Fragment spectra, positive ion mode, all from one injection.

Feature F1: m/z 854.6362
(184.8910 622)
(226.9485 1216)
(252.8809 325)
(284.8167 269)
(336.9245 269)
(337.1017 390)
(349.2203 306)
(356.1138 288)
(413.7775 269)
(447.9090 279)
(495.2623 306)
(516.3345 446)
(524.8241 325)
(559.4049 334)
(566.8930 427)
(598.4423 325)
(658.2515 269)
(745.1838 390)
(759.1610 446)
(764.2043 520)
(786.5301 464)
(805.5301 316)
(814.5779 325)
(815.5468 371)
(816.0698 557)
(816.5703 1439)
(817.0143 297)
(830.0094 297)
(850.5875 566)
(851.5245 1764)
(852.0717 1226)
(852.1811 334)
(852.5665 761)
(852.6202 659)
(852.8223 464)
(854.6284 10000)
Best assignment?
Best ion formula, uncertain: C46H89NNaO11+. Another ion of the same compound would help confirm this. Retention time: 8.8 min.

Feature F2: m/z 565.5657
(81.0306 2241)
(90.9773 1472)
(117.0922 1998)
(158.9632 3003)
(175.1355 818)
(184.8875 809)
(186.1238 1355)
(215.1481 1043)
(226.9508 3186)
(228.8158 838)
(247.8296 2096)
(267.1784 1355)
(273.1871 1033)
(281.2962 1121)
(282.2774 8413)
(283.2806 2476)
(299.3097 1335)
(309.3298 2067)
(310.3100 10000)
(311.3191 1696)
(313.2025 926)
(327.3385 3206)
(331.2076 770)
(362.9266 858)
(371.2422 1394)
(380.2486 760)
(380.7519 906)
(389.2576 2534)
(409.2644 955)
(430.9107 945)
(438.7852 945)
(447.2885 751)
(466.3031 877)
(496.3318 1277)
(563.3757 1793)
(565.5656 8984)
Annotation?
Best ion formula, uncertain: C36H73N2O2+. Retention time: 8.9 min.

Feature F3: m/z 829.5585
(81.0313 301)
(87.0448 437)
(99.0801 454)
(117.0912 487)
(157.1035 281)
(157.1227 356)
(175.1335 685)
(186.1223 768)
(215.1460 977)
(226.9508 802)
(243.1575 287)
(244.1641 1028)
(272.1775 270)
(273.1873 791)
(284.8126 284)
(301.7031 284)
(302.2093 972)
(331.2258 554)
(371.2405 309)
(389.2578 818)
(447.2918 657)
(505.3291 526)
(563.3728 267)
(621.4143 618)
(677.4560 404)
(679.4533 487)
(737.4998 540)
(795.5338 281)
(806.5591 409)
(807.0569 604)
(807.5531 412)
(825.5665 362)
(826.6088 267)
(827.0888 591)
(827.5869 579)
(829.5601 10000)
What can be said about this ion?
Fragments with one fitting formula: 157.1227 C9H17O2+, 117.0912 C6H13O2+, 87.0448 C4H7O2+. Formula: undetermined. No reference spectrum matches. Retention time: 9.0 min.

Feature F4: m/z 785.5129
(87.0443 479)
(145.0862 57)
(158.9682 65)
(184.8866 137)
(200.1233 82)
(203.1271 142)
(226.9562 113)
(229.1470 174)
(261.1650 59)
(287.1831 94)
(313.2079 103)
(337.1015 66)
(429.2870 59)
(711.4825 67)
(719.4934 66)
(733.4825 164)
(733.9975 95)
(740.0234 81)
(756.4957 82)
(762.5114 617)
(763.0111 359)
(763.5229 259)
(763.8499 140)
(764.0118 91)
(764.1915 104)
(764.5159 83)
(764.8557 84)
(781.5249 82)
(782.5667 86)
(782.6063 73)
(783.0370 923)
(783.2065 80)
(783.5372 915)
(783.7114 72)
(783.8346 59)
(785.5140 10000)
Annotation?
Fragments with one fitting formula: 145.0862 C7H13O3+, 87.0443 C4H7O2+. Formula: undetermined. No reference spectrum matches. Retention time: 8.9 min.

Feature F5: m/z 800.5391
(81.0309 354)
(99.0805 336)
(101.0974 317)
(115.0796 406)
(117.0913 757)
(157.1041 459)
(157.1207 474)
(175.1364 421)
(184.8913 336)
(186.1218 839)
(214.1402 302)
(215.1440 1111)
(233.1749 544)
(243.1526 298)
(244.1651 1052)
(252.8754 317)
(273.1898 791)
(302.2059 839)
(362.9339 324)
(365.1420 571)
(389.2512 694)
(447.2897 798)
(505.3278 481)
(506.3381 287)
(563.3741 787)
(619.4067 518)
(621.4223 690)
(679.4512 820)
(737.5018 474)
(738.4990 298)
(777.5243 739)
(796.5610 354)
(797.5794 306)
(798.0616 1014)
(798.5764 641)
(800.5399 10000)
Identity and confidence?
Best ion formula, uncertain: C43H79NO10P+. A better scan would help confirm this. Retention time: 8.8 min.

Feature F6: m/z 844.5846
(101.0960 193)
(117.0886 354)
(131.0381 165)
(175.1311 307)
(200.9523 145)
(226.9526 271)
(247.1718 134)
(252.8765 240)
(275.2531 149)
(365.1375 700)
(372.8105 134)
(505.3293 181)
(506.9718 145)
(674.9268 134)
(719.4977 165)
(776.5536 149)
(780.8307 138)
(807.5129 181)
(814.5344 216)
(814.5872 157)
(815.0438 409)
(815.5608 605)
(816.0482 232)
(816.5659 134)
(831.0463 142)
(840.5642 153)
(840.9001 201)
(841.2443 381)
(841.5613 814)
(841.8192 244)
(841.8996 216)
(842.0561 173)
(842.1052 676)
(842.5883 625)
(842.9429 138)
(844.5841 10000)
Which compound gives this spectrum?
Best ion formula, uncertain: C49H83NO8P+. Retention time: 8.8 min.

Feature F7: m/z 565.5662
(117.0938 706)
(157.1030 369)
(158.9614 505)
(186.1206 803)
(215.1440 317)
(226.9486 1936)
(233.1769 330)
(244.1672 894)
(249.1580 369)
(273.1861 907)
(281.2970 1554)
(282.2780 10000) = C18H36NO+
(283.2810 1710)
(294.9354 525)
(299.3037 2189) = C18H39N2O+
(300.3043 395)
(309.3247 1814) = C20H41N2+
(310.2506 395)
(310.3113 5239) = C20H40NO+
(311.3134 2487)
(322.2049 343)
(327.3375 1101) = C20H43N2O+
(351.2274 402)
(362.9327 317)
(380.2476 330)
(389.2505 563)
(409.2668 660)
(430.9240 615)
(438.2786 343)
(447.2901 803)
(467.3152 563)
(495.8284 466)
(516.8325 324)
(563.3679 1295)
(563.4305 363)
(565.5660 8804) = C36H73N2O2+ precursor
Best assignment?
Likely N-[2-(hexadecanoylamino)ethyl]octadecanamide, CCCCCCCCCCCCCCCCCC(=O)NCCNC(=O)CCCCCCCCCCCCCCC or a close isomer (C36H72N2O2, [M+H]+). Class: Fatty Acyls. A better scan would help confirm this. Confidence 0.71. Retention time: 9.0 min.
Possible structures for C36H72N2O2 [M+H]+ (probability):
- N-[2-(hexadecanoylamino)ethyl]octadecanamide, CCCCCCCCCCCCCCCCCC(=O)NCCNC(=O)CCCCCCCCCCCCCCC (71%)
- none of these (29%)

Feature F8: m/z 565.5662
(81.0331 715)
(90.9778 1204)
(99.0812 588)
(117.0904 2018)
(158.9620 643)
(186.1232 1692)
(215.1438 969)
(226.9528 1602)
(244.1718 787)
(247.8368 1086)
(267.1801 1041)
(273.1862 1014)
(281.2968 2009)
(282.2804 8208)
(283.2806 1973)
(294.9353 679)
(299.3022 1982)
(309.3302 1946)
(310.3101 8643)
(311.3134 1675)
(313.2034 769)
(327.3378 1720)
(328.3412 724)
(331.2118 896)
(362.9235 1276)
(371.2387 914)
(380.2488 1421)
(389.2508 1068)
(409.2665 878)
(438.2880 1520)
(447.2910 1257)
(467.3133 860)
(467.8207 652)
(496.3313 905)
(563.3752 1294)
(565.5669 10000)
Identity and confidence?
Best ion formula, uncertain: C36H73N2O2+. Retention time: 9.0 min.

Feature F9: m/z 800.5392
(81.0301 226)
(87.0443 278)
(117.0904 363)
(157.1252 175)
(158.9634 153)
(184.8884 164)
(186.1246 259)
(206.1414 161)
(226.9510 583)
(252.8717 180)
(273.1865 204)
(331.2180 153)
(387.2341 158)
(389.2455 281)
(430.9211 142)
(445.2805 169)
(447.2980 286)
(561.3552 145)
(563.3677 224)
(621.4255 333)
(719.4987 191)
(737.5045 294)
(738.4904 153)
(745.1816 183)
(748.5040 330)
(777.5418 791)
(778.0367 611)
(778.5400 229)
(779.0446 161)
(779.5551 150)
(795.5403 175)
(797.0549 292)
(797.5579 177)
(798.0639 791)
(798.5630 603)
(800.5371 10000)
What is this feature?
Best ion formula, uncertain: C43H79NO10P+. A better scan would help confirm this. Retention time: 8.8 min.

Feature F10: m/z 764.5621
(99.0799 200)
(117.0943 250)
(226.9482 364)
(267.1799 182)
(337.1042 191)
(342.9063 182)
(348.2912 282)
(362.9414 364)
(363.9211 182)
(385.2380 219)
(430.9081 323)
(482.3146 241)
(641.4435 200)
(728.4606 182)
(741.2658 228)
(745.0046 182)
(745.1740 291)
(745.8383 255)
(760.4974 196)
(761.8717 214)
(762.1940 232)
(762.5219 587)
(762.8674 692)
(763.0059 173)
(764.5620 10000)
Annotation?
Best ion formula, uncertain: C42H79NNaO9+. Another ion of the same compound would help confirm this. Retention time: 9.0 min.

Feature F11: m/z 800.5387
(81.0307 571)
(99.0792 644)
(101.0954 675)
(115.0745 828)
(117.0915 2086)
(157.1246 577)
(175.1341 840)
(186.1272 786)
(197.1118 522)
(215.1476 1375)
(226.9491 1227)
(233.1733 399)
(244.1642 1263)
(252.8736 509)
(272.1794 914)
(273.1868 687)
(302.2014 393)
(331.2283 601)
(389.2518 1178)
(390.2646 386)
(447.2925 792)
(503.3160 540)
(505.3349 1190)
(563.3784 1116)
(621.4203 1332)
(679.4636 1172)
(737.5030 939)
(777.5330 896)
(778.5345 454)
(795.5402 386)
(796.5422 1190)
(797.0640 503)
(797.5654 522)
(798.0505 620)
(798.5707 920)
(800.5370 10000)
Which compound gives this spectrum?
Best ion formula, uncertain: C43H79NO10P+. A better scan would help confirm this. Retention time: 8.8 min.

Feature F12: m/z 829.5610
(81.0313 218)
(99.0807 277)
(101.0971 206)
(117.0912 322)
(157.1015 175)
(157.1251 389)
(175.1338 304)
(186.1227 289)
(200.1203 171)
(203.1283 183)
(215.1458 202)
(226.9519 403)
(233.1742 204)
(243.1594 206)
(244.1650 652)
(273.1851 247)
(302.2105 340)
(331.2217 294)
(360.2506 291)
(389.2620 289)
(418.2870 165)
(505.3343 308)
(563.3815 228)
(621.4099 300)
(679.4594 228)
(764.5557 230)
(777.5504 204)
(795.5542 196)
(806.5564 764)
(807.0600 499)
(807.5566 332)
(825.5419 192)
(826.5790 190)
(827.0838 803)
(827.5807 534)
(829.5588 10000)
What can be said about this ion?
Fragments with one fitting formula: 157.1015 C12H13+, 117.0912 C6H13O2+, 99.0807 C6H11O+. Formula: undetermined. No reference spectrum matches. Retention time: 9.0 min.

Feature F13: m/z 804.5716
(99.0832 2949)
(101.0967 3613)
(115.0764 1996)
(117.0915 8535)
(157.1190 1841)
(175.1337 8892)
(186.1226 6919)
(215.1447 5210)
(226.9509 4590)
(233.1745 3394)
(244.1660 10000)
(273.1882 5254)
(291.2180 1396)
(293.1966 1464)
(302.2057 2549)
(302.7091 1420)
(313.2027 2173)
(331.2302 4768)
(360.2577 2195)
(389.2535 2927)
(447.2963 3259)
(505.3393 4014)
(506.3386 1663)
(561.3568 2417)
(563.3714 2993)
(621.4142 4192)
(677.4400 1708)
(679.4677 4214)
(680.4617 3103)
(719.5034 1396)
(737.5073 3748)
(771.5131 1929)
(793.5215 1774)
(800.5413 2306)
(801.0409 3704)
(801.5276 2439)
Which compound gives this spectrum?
Fragments with one fitting formula: 117.0915 C6H13O2+, 101.0967 C6H13O+. Formula: undetermined. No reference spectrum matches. Retention time: 8.7 min.

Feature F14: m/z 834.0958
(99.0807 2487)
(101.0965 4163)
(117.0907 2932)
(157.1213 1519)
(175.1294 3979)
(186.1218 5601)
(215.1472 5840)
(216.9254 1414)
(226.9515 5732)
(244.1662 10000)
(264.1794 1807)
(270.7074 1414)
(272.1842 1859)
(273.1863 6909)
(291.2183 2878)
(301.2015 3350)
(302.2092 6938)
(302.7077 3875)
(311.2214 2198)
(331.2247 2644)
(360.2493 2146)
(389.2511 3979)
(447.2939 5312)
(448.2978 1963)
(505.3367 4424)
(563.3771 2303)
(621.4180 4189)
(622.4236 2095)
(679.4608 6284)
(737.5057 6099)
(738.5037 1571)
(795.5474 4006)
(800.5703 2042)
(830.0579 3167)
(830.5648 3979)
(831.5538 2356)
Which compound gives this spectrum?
Fragments with one fitting formula: 101.0965 C6H13O+, 99.0807 C6H11O+. Formula: undetermined. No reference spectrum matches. Retention time: 8.9 min.

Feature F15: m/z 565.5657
(81.0292 828)
(90.9747 497)
(99.0812 305)
(158.9650 1226)
(226.9512 1120)
(244.1597 384)
(248.1629 735)
(249.1549 570)
(281.2919 809)
(282.2795 6899) = C18H36NO+
(283.2828 1239)
(294.9394 596)
(299.3034 1339)
(302.7108 305)
(309.3200 1093)
(310.3102 10000) = C20H40NO+
(311.3132 875)
(313.1981 636)
(327.3365 1896) = C20H43N2O+
(328.3393 444)
(342.2197 358)
(362.9287 1160)
(380.2441 371)
(389.2451 517)
(429.2867 676)
(430.9208 901)
(438.2874 404)
(447.2909 351)
(467.3172 378)
(467.8067 451)
(562.3535 404)
(563.3842 1087)
(565.5660 7202) = C36H73N2O2+ precursor
What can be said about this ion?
Likely N-[2-(hexadecanoylamino)ethyl]octadecanamide, CCCCCCCCCCCCCCCCCC(=O)NCCNC(=O)CCCCCCCCCCCCCCC or a close isomer (C36H72N2O2, [M+H]+). Class: Fatty Acyls. A better scan would help confirm this. Confidence 0.71. Retention time: 9.0 min.
Possible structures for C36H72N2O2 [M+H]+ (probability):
- N-[2-(hexadecanoylamino)ethyl]octadecanamide, CCCCCCCCCCCCCCCCCC(=O)NCCNC(=O)CCCCCCCCCCCCCCC (71%)
- none of these (29%)

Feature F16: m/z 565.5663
(90.9760 327)
(157.1032 303)
(158.9648 2129)
(226.9498 1932)
(228.9626 393)
(264.9161 303)
(281.2979 1007)
(282.2466 590)
(282.2801 10000) = C18H36NO+
(283.2831 2408)
(299.3045 942) = C18H39N2O+
(300.3111 311)
(302.1997 336)
(309.3282 1859)
(310.3108 8794) = C20H40NO+
(311.3156 1663)
(327.3358 1425) = C20H43N2O+
(328.3404 450)
(337.1058 696)
(362.9356 1049)
(429.7437 385)
(430.9158 1212)
(438.2852 680)
(447.2811 663)
(495.8051 336)
(545.3276 303)
(562.3695 508)
(563.3865 1343)
(565.5671 6665) = C36H73N2O2+ precursor
Which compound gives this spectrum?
Likely N-[2-(hexadecanoylamino)ethyl]octadecanamide, CCCCCCCCCCCCCCCCCC(=O)NCCNC(=O)CCCCCCCCCCCCCCC or a close isomer (C36H72N2O2, [M+H]+). Class: Fatty Acyls. A better scan would help confirm this. Confidence 0.71. Retention time: 9.0 min.
Possible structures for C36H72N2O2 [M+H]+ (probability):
- N-[2-(hexadecanoylamino)ethyl]octadecanamide, CCCCCCCCCCCCCCCCCC(=O)NCCNC(=O)CCCCCCCCCCCCCCC (71%)
- none of these (29%)

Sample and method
Sample origin: Homo sapiens
Acquired on: maXis
Run details: material: feces
Title: Danone fermentation study
